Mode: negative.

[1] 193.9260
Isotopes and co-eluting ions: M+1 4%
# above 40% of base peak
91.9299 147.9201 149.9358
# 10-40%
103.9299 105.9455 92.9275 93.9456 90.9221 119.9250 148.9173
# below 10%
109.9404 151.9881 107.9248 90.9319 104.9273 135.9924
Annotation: Likely inorganic or metal-containing ion. Estimated probability 0.80. Retention time: 21.5 min. Energy setting: 21.5.

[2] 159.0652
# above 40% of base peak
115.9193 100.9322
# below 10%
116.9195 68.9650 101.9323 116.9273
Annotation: Likely inorganic or metal-containing ion. Estimated probability 0.80. The spectrum may be mixed. Retention time: 21.5 min. Energy setting: 21.5.

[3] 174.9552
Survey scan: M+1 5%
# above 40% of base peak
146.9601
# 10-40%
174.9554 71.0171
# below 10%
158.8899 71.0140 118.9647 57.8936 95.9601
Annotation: Likely inorganic or metal-containing ion. Estimated probability 0.80. Retention time: 21.5 min. Energy setting: 21.5.

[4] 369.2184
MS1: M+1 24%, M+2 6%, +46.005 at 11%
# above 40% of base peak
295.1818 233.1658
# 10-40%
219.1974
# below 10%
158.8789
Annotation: Tentative composition C22H29N2O3-. Estimated probability 0.73. Retention time: 21.5 min. Energy setting: 21.5.
Peaks:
- m/z 233.1658 C14H21N2O-
- m/z 295.1818 C19H23N2O- loss of C3H6O2

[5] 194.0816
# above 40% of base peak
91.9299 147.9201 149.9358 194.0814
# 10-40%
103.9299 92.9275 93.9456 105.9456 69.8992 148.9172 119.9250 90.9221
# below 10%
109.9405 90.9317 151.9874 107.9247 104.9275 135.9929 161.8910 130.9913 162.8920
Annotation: Likely inorganic or metal-containing ion. Estimated probability 0.80. The spectrum may be mixed. Retention time: 21.5 min. Energy setting: 21.5.

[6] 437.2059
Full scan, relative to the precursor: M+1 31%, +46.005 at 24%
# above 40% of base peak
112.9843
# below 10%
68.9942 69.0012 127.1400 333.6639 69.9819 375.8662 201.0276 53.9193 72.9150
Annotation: Tentative composition C23H30N2NaO5-. This ion alone may not settle the call. Retention time: 21.5 min. Energy setting: 21.5.

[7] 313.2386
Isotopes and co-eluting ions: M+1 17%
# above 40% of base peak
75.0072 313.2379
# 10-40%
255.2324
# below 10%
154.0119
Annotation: C18H33O4-; most likely C18H34O4 as [M-H]-. No structure assigned. Much of the strong signal is not assigned to this ion. Retention time: 21.5 min. Energy setting: 21.5.

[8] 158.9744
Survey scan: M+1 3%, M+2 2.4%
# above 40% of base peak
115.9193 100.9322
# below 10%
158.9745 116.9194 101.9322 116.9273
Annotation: Likely inorganic or metal-containing ion. Estimated probability 0.80. Retention time: 21.5 min. Energy setting: 21.5.

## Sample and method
Organism or sample type: Solanum lycopersicum
Mass spectrometer: Thermo Q Exactive Plus Orbitrap
Preparation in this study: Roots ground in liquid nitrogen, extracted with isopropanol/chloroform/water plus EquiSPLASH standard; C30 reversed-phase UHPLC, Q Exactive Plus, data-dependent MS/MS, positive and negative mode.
Sample: treatment: control (no waterlogging); extract: isopropanol/chloroform/methanol lipid extraction; material: roots; method: C30 reversed phase, negative mode; strain: Moneymaker
Data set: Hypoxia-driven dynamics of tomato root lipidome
